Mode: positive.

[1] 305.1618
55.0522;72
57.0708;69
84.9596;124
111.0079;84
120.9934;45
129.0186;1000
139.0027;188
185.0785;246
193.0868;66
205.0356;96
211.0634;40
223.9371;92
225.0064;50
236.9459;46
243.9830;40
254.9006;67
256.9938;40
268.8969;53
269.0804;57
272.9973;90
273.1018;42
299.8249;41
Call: Tentative composition C14H25O7+. This scan alone may not settle the call. tR 13.6 min.
Structure candidates for C14H24O7 [M+H]+, most likely first: 5-butoxy-3-butoxycarbonyl-3-hydroxy-5-oxopentanoic acid, CCCCOC(=O)CC(O)(CC(=O)O)C(=O)OCCCC, p=0.19; 1,3-Dibutyl citrate, CCCCOC(=O)CC(O)(CC(=O)OCCCC)C(=O)O, p=0.12; other, p=0.69
Fragment ions: m/z 205.0356 C7H9O7+; m/z 193.0868 C11H13O3+; m/z 129.0186 C5H5O4+; m/z 111.0079 C5H3O3+; m/z 57.0708 C4H9+

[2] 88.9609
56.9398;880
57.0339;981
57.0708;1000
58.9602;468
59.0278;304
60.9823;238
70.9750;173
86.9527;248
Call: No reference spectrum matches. Formula: undetermined. tR 13.6 min.

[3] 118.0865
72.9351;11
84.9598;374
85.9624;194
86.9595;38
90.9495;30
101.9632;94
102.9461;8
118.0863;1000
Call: Likely inorganic or metal-containing ion. tR 13.6 min.

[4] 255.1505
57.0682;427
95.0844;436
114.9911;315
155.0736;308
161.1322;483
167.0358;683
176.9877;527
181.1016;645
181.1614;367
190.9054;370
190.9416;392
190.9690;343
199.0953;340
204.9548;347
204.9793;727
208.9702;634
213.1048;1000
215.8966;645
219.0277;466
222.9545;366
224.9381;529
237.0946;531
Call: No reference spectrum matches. Formula: undetermined. tR 13.7 min.

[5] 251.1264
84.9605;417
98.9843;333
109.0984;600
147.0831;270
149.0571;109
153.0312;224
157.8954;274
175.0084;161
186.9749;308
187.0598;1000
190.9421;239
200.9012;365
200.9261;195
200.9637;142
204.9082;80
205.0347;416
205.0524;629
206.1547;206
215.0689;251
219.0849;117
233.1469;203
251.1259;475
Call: Tentative composition C14H19O4+. The call may need more than this one scan. Some main peaks are unassigned, so the spectrum may be mixed. tR 13.7 min.

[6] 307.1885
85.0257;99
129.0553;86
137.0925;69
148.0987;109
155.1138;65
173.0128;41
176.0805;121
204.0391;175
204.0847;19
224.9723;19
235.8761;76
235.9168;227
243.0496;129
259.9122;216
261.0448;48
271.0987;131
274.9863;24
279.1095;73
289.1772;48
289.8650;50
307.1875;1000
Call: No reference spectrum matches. Formula: undetermined. Losses from the precursor: H2O to 289.1772. tR 13.7 min.

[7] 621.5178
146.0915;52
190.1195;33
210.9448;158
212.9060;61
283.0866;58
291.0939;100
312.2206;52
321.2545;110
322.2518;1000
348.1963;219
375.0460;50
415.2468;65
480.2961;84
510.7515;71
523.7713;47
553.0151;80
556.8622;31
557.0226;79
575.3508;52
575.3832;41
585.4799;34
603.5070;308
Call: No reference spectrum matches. Formula: undetermined. Losses from the precursor: H2O to 603.5070. tR 13.8 min.

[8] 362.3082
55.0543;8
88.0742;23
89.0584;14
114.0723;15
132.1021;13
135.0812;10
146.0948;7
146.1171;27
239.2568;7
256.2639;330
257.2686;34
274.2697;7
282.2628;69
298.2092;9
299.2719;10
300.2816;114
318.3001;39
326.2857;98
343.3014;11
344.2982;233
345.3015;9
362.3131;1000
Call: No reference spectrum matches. Formula: undetermined. Losses from the precursor: H2O to 344.2982, 2 H2O to 326.2857. tR 13.8 min.

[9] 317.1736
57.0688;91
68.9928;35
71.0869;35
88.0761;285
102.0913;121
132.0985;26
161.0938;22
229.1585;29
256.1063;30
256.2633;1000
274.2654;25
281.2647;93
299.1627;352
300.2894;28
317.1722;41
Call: Tentative composition C17H26NaO4+. Another ion of the same compound would help confirm this. Some main peaks are unassigned, so the spectrum may be mixed. tR 13.9 min.

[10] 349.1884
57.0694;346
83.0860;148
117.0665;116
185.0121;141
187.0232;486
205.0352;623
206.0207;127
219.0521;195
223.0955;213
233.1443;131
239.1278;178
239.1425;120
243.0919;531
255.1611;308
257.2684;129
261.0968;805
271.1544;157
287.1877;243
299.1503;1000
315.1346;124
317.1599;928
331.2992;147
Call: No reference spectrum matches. Ranked ion formulas (unconfirmed): C17H25N4O4+ (score 0.16, explains 70%). Losses from the precursor: CH4O to 317.1599. tR 13.9 min.

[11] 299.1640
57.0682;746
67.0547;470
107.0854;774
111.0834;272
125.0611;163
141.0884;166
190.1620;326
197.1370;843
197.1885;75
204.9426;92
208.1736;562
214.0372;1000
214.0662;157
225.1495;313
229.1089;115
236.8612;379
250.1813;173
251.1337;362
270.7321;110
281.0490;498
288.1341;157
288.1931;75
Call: Tentative composition C17H24NaO3+. Another ion of the same compound would help confirm this. Some main peaks are unassigned, so the spectrum may be mixed. tR 13.9 min.

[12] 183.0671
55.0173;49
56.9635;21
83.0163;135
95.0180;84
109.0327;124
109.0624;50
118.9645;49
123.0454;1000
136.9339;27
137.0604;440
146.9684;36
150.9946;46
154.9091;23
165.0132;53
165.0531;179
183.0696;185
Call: Composition C9H11O4+; not identified further. This scan alone may not settle the call. tR 13.9 min.

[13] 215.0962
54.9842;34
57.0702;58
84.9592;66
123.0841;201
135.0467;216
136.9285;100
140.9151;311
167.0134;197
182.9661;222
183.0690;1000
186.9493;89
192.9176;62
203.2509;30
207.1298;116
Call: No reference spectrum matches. Formula: undetermined. Losses from the precursor: CH4O to 183.0690. tR 14.0 min.

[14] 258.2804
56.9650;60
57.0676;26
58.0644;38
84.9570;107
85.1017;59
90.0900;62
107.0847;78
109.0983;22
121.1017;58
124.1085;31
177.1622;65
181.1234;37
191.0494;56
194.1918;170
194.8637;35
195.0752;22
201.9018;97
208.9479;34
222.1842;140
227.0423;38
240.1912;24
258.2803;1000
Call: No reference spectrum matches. Formula: undetermined. tR 14.0 min.

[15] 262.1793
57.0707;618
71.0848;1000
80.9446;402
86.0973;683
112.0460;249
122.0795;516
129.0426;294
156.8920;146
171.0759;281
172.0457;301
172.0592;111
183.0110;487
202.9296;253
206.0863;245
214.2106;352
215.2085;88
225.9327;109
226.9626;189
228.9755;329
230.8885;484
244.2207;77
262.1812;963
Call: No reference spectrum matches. Formula: undetermined. tR 14.1 min.

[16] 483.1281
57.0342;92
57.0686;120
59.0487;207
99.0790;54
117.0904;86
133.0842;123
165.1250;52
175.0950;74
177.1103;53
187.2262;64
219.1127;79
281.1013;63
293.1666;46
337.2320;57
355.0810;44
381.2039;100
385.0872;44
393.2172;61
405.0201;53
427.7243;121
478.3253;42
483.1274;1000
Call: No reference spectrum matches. Formula: undetermined. tR 14.1 min.

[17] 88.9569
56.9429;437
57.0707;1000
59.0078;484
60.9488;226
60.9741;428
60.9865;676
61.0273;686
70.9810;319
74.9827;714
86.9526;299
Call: Likely inorganic or metal-containing ion. tR 14.1 min.

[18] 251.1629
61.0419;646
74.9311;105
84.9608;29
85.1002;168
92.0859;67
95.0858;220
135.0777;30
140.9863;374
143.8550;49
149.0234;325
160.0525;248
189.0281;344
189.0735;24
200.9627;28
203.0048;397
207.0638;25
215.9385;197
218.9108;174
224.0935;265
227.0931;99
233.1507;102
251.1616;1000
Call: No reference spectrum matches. Formula: undetermined. Losses from the precursor: H2O to 233.1507. tR 14.1 min.

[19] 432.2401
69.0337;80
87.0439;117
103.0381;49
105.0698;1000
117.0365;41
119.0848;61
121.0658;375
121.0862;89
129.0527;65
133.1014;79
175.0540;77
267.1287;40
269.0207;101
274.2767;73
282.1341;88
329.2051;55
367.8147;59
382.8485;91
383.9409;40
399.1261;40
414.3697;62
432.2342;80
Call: Tentative composition C25H30N5O2+. tR 14.1 min.
Fragment ions: m/z 432.2342 precursor; m/z 282.1341 C15H16N5O+; m/z 133.1014 C10H13+; m/z 121.0658 C8H9O+; m/z 119.0848 C9H11+; m/z 105.0698 C8H9+; m/z 87.0439 C4H7O2+; m/z 69.0337 C4H5O+

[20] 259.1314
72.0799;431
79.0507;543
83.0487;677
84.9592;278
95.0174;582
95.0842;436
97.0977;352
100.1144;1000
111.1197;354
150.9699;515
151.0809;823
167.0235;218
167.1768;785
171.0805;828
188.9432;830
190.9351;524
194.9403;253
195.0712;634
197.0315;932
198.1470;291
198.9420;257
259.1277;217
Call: Tentative composition C14H20NaO3+. Another ion of the same compound would help confirm this. Some main peaks are unassigned, so the spectrum may be mixed. tR 14.2 min.

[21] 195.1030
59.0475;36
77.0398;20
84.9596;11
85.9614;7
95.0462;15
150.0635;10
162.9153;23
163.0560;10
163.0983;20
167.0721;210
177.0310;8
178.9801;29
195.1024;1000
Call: Likely formula C11H14O3 ([M+H]+, ion C11H15O3+). tR 14.2 min.

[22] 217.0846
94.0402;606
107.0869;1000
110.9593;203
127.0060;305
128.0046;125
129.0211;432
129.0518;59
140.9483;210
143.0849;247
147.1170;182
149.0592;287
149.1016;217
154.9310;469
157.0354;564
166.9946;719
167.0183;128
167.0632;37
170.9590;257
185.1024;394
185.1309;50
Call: Tentative composition C11H14NaO3+. Another ion of the same compound would help confirm this. Some main peaks are unassigned, so the spectrum may be mixed. tR 14.2 min.

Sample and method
Organism: Mus musculus
Mass spectrometer: 6545 Q-TOF LC/MS
Preparation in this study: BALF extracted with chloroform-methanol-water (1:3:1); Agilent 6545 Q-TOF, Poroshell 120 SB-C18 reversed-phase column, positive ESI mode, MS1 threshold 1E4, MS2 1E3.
Sample: latitude and longitude as deposited: 40.00 N, 83.02 W; extract: chloroform-methanol-water (1:3:1); material: bronchoalveolar lavage fluid; treatment: ARDS, sham treatment; health: ARDS
Dataset: Untargeted metabolomics of mice BALF (treatment of ARDS with EVs) (POS mode 1E4 1E3)
